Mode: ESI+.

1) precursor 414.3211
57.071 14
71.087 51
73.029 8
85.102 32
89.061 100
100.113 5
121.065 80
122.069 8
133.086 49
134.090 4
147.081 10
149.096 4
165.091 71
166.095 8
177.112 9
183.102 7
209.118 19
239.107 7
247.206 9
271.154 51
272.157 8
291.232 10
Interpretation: Likely formula C23H40O5 ([M+NH4]+, ion C23H44NO5+). tR 15.8 min.
Ranked candidates for C23H40O5 [M+NH4]+: CCCCCCC(C)(C)c1ccc(OCCOCCOCCOCCO)cc1 (0.30); not listed (0.70)
Peak formulas, by exact mass: 271.154: C14H23O5+; 209.118: C12H17O3+; 183.102: C10H15O3+; 165.091: C10H13O2+; 149.096: C10H13O+; 147.081: C10H11O+; 121.065: C8H9O+; 85.102: C6H13+; 73.029: C3H5O2+; 71.087: C5H11+; 57.071: C4H9+

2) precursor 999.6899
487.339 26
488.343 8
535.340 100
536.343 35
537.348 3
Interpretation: Tentative composition C60H96NaO10+. Much of the strong signal is not assigned to this ion. tR 15.7 min.

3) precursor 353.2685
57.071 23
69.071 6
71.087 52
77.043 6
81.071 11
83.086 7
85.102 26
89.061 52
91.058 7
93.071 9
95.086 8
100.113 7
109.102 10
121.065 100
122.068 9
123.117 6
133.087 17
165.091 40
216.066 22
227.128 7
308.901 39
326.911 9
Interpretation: Tentatively 2-[2-[2-(4-nonylphenoxy)ethoxy]ethoxy]ethanol, CCCCCCCCCc1ccc(OCCOCCOCCO)cc1 or a related isomer (C21H36O4, [M+H]+). tR 15.6 min.
Ranked candidates for C21H36O4 [M+H]+: 2-[2-[2-(4-nonylphenoxy)ethoxy]ethoxy]ethanol, CCCCCCCCCc1ccc(OCCOCCOCCO)cc1 (0.20); not listed (0.80)
Peak formulas, by exact mass: 227.128: C12H19O4+; 165.091: C10H13O2+; 123.117: C9H15+; 121.065: C8H9O+; 109.102: C8H13+; 95.086: C7H11+; 93.071: C7H9+; 85.102: C6H13+; 83.086: C6H11+; 81.071: C6H9+; 71.087: C5H11+; 69.071: C5H9+; 57.071: C4H9+

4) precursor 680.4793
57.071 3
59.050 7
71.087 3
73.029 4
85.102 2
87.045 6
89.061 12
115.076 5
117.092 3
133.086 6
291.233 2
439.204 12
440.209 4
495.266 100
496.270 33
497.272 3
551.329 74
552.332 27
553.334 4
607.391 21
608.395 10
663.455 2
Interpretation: Likely Tris(2,4-di-tert-butylphenyl)phosphate, CC(C)(C)c1ccc(OP(=O)(Oc2ccc(C(C)(C)C)cc2C(C)(C)C)Oc2ccc(C(C)(C)C)cc2C(C)(C)C)c(C(C)(C)C)c1 (C42H63O4P, [M+NH4]+). Likely class: Organic phosphoric acids and derivatives. tR 15.7 min.
Ranked candidates for C42H63O4P [M+NH4]+: Tris(2,4-di-tert-butylphenyl)phosphate, CC(C)(C)c1ccc(OP(=O)(Oc2ccc(C(C)(C)C)cc2C(C)(C)C)Oc2ccc(C(C)(C)C)cc2C(C)(C)C)c(C(C)(C)C)c1 (0.77); not listed (0.23)
Peak formulas, by exact mass: 607.391: C38H56O4P+ loss of C4H11N; 551.329: C34H48O4P+; 495.266: C30H40O4P+; 439.204: C26H32O4P+; 59.050: C3H7O+

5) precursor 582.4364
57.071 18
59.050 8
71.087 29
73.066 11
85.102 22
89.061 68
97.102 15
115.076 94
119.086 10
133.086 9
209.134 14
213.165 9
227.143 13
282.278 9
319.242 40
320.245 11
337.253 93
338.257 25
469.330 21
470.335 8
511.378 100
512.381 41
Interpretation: Tentative composition C33H60NO7+. tR 15.9 min.
Peak formulas, by exact mass: 511.378: C33H51O4+ loss of H9NO3; 319.242: C24H31+; 227.143: C16H19O+; 213.165: C16H21+; 209.134: C16H17+; 119.086: C9H11+; 115.076: C6H11O2+; 97.102: C7H13+; 85.102: C6H13+; 73.066: C4H9O+; 71.087: C5H11+; 59.050: C3H7O+; 57.071: C4H9+

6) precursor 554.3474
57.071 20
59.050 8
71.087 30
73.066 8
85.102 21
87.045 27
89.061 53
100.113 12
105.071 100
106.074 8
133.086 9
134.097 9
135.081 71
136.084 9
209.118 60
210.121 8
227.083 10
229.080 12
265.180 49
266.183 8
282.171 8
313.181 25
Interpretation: Likely formula C33H44O6 ([M+NH4]+, ion C33H48NO6+). tR 15.6 min.
Peak formulas, by exact mass: 313.181: C20H25O3+; 282.171: C15H24NO4+; 265.180: C16H25O3+; 209.118: C12H17O3+; 135.081: C9H11O+; 105.071: C8H9+; 87.045: C4H7O2+; 85.102: C6H13+; 73.066: C4H9O+; 71.087: C5H11+; 59.050: C3H7O+; 57.071: C4H9+

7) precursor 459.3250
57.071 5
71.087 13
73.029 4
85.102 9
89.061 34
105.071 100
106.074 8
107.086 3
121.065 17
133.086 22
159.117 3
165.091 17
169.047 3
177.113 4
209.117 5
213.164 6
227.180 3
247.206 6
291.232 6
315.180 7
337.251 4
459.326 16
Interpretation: Tentative composition C32H43O2+. Another ion of the same compound would help confirm this. tR 15.7 min.
Peak formulas, by exact mass: 459.326: C32H43O2+ (precursor); 291.232: C19H31O2+; 247.206: C17H27O+; 213.164: C16H21+; 165.091: C10H13O2+; 121.065: C8H9O+; 105.071: C8H9+; 85.102: C6H13+; 71.087: C5H11+; 57.071: C4H9+

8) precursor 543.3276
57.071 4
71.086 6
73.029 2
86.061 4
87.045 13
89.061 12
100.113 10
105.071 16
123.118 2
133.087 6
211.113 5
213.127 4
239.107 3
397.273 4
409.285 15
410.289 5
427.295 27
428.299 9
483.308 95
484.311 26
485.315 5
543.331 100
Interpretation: Tentative composition C30H48NaO7+. tR 15.8 min.
Peak formulas, by exact mass: 543.331: C30H48NaO7+ (precursor); 483.308: C28H44NaO5+ loss of C2H4O2; 397.273: C24H38NaO3+; 211.113: C15H15O+; 105.071: C8H9+; 87.045: C4H7O2+; 71.086: C5H11+; 57.071: C4H9+

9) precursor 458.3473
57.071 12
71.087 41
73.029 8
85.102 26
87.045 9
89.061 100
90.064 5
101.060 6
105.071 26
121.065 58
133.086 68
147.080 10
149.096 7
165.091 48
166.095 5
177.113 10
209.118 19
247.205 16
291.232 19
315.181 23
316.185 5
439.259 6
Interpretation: Tentatively CCCCCCCCCc1ccc(OCCOCCOCCOCCOCCO)cc1 or a related isomer (C25H44O6, [M+NH4]+). Likely class: Benzene and substituted derivatives. tR 15.8 min.
Ranked candidates for C25H44O6 [M+NH4]+: CCCCCCC(C)(C)c1ccc(OCCOCCOCCOCCOCCO)cc1 (0.28); CCCCCCCCCc1ccc(OCCOCCOCCOCCOCCO)cc1 (0.14); not listed (0.58)
Peak formulas, by exact mass: 315.181: C16H27O6+; 247.205: C17H27O+; 209.118: C12H17O3+; 165.091: C10H13O2+; 149.096: C10H13O+; 147.080: C10H11O+; 121.065: C8H9O+; 105.071: C8H9+; 101.060: C5H9O2+; 87.045: C4H7O2+; 85.102: C6H13+; 73.029: C3H5O2+; 71.087: C5H11+; 57.071: C4H9+

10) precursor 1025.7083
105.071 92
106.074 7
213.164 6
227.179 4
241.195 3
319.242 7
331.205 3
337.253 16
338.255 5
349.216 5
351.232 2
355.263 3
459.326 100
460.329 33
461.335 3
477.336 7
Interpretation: Tentative composition C64H97O10+. Likely class: Steroids and steroid derivatives. tR 15.7 min.
Ranked candidates for C32H48O5 [2M+H]+: CC(CCC(=O)OCCc1ccccc1)C1CCC2C3C(O)CC4CC(O)CCC4(C)C3CC(O)C12C (in silico) (0.12); Cc1ccc(COC(=O)CCC(C)C2CCC3C4C(O)CC5CC(O)CCC5(C)C4CC(O)C23C)cc1 (0.06); not listed (0.82)
Peak formulas, by exact mass: 477.336: C32H45O3+; 459.326: C32H43O2+; 349.216: C24H29O2+; 337.253: C24H33O+; 319.242: C24H31+; 213.164: C16H21+; 105.071: C8H9+

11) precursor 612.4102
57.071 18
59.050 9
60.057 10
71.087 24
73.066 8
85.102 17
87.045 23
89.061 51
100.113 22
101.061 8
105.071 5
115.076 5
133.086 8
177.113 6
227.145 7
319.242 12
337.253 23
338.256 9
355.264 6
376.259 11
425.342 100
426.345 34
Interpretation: Low-mass fragments fit 115.076 C6H11O2+, 105.071 C8H9+, 101.061 C5H9O2+, 100.113 C6H14N+, 89.061 C4H9O2+, 87.045 C4H7O2+, 85.102 C6H13+, 73.066 C4H9O+, 71.087 C5H11+, 59.050 C3H7O+, 57.071 C4H9+. Commonly read as 89.061 (polyethylene glycol unit), though other structures fit. tR 15.9 min.

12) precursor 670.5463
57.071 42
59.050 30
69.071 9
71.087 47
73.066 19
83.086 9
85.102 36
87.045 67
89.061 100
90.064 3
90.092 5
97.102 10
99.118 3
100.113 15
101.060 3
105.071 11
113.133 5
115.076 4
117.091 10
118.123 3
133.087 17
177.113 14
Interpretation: Likely formula C35H72O10 ([M+NH4]+, ion C35H76NO10+). tR 15.6 min.
Ranked candidates for C35H72O10 [M+NH4]+: CCCCCCCCCCCCOCC(C)OCC(C)OCC(C)OCC(C)OCC(C)OCCOCCOCCOCCO (0.07); CCCCCCCCCCCCOCCOCCOCCOCCOCCOCCOCCOCCOCCOCCCCC (0.07); CCCCCCCCCCCCOCCOCCOCCOCCOC(C)COC(C)COC(C)COC(C)COC(C)CO (0.05); CCCCCCCCCCCCOCCOCCOCCOCCOCCOCCOCCOCCOCCOCC(C)CC (0.05); not listed (0.76)
Peak formulas, by exact mass: 117.091: C6H13O2+; 115.076: C6H11O2+; 113.133: C8H17+; 105.071: C8H9+; 97.102: C7H13+; 87.045: C4H7O2+; 85.102: C6H13+; 83.086: C6H11+; 73.066: C4H9O+; 71.087: C5H11+; 69.071: C5H9+; 59.050: C3H7O+; 57.071: C4H9+

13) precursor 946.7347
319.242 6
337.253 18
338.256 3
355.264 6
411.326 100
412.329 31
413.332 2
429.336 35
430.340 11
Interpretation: Tentatively CC(CCC(=O)OC(C)(C)C)C1CCC2C3C(O)CC4CC(O)CCC4(C)C3CC(O)C12C or a related isomer (C28H48O5, [2M+NH4]+). Likely class: Steroids and steroid derivatives. Another ion of the same compound would help confirm this. tR 15.7 min.
Peak formulas, by exact mass: 429.336: C28H45O3+; 411.326: C28H43O2+; 355.264: C24H35O2+; 337.253: C24H33O+; 319.242: C24H31+

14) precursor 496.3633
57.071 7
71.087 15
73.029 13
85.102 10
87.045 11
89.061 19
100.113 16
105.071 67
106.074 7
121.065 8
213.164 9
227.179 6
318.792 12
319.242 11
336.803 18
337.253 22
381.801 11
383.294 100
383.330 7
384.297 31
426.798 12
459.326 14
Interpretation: Tentatively CCOC(=O)CCC(C)C1CCC2C3C(O)CC4CC(OC(C)=O)CCC4(C)C3CC(O)C12C or a related isomer (C28H46O6, [M+NH4]+). Likely class: Steroids and steroid derivatives. tR 15.7 min.
Ranked candidates for C28H46O6 [M+NH4]+: CCOC(=O)CCC(C)C1CCC2C3C(O)CC4CC(OC(C)=O)CCC4(C)C3CC(O)C12C (0.10); CC(CCC(=O)OCC=CCO)C1CCC2C3C(O)CC4CC(O)CCC4(C)C3CC(O)C12C (0.07); not listed (0.83)
Peak formulas, by exact mass: 383.330: C27H43O+; 383.294: C26H39O2+; 227.179: C17H23+; 213.164: C16H21+; 121.065: C8H9O+; 105.071: C8H9+; 87.045: C4H7O2+; 85.102: C6H13+; 73.029: C3H5O2+; 71.087: C5H11+; 57.071: C4H9+

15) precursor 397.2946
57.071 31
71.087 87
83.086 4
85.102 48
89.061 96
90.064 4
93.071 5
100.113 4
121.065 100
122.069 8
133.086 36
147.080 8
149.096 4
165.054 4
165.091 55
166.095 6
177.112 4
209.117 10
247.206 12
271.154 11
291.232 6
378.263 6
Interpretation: Tentatively nonoxynol 4, CCCCCCCCCc1ccc(OCCOCCOCCOCCO)cc1 or a related isomer (C23H40O5, [M+H]+). tR 15.6 min.
Ranked candidates for C23H40O5 [M+H]+: CCCCCCC(C)(C)c1ccc(OCCOCCOCCOCCO)cc1 (0.17); nonoxynol 4, CCCCCCCCCc1ccc(OCCOCCOCCOCCO)cc1 (0.15); not listed (0.68)
Peak formulas, by exact mass: 291.232: C19H31O2+; 271.154: C14H23O5+; 247.206: C17H27O+; 209.117: C12H17O3+; 165.091: C10H13O2+; 165.054: C9H9O3+; 149.096: C10H13O+; 147.080: C10H11O+; 121.065: C8H9O+; 93.071: C7H9+; 85.102: C6H13+; 71.087: C5H11+; 57.071: C4H9+

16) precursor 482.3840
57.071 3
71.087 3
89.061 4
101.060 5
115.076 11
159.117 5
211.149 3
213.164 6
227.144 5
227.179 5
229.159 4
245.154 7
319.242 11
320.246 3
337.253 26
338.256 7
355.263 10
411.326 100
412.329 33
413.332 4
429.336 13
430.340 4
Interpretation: Tentatively CC(CCC(=O)OC(C)(C)C)C1CCC2C3C(O)CC4CC(O)CCC4(C)C3CC(O)C12C or a related isomer (C28H48O5, [M+NH4]+). tR 15.7 min.
Peak formulas, by exact mass: 429.336: C28H45O3+ loss of 2 H2O + NH3; 411.326: C28H43O2+ loss of H9NO3; 245.154: C16H21O2+; 227.179: C17H23+; 227.144: C16H19O+; 213.164: C16H21+; 159.117: C12H15+; 115.076: C6H11O2+; 101.060: C5H9O2+

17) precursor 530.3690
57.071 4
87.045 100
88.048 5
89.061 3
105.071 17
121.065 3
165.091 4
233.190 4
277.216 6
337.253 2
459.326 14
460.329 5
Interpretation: Tentatively CCCCCCCCc1ccc(OCCOCCOCCOCCOCCOCCOC(C)=O)cc1 or a related isomer (C28H48O8, [M+NH4]+). tR 15.8 min.
Ranked candidates for C28H48O8 [M+NH4]+: CCCCCCCCc1ccc(OCCOCCOCCOCCOCCOCCOC(C)=O)cc1 (0.40); not listed (0.60)
Peak formulas, by exact mass: 277.216: C18H29O2+; 233.190: C16H25O+; 105.071: C8H9+; 87.045: C4H7O2+; 57.071: C4H9+

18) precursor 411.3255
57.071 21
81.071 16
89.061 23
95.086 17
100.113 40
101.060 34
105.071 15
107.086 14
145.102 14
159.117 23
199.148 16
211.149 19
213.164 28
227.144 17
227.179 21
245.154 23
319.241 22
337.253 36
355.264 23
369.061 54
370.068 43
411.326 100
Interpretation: Ion formula C28H43O2+; adduct and structure open. Another ion of the same compound would help confirm this. tR 15.7 min.
Peak formulas, by exact mass: 411.326: C28H43O2+ (precursor); 355.264: C24H35O2+ loss of C4H8; 337.253: C24H33O+ loss of C4H10O; 245.154: C16H21O2+; 227.179: C17H23+; 227.144: C16H19O+; 213.164: C16H21+; 211.149: C16H19+; 199.148: C15H19+; 159.117: C12H15+; 145.102: C11H13+; 107.086: C8H11+; 105.071: C8H9+; 101.060: C5H9O2+; 95.086: C7H11+; 81.071: C6H9+; 57.071: C4H9+

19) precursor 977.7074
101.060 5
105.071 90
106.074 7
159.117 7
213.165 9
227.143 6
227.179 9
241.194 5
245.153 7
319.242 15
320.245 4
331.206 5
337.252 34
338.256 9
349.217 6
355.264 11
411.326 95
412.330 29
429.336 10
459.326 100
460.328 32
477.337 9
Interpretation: Low-mass fragments fit 159.117 C12H15+, 105.071 C8H9+, 101.060 C5H9O2+. tR 15.7 min.

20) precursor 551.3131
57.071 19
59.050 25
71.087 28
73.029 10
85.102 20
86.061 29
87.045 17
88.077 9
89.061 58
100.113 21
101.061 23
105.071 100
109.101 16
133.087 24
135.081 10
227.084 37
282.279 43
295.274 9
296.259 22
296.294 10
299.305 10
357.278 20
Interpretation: Likely formula C32H48O5 ([M+K]+, ion C32H48KO5+). Likely class: Steroids and steroid derivatives. Another ion of the same compound would help confirm this. tR 15.7 min.
Peak formulas, by exact mass: 357.278: C24H37O2+; 227.084: C13H16KO+; 135.081: C9H11O+; 109.101: C8H13+; 105.071: C8H9+; 101.061: C5H9O2+; 87.045: C4H7O2+; 85.102: C6H13+; 73.029: C3H5O2+; 71.087: C5H11+; 59.050: C3H7O+; 57.071: C4H9+

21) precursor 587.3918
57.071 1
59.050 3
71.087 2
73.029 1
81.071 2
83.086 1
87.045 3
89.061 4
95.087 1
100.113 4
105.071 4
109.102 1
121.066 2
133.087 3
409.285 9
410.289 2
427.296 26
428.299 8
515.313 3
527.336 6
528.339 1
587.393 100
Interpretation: Low-mass fragments fit 133.087 C6H13O3+, 121.066 C8H9O+, 105.071 C8H9+, 100.113 C6H14N+, 89.061 C4H9O2+, 87.045 C4H7O2+, 81.071 C6H9+, 71.087 C5H11+, 59.050 C3H7O+. Commonly read as 89.061 (polyethylene glycol unit), though other structures fit. tR 15.9 min.

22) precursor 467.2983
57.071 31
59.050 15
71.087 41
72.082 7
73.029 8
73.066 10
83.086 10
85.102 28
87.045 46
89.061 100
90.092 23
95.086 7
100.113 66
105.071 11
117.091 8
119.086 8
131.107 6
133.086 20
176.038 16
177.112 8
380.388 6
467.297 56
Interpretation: Likely formula C24H44O7 ([M+Na]+, ion C24H44NaO7+). Another ion of the same compound would help confirm this. tR 15.9 min.
Peak formulas, by exact mass: 467.297: C24H44NaO7+ (precursor); 131.107: C7H15O2+; 119.086: C9H11+; 117.091: C6H13O2+; 105.071: C8H9+; 95.086: C7H11+; 87.045: C4H7O2+; 85.102: C6H13+; 83.086: C6H11+; 73.066: C4H9O+; 73.029: C3H5O2+; 71.087: C5H11+; 59.050: C3H7O+; 57.071: C4H9+

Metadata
Species: Fusarium fujikuroi
Instrument: Q Exactive
Medium: low-nitrogen ICI medium (6 mM NH4NO3)
Material: culture extract
Treatment: unconditioned medium control
Study: Fusarium
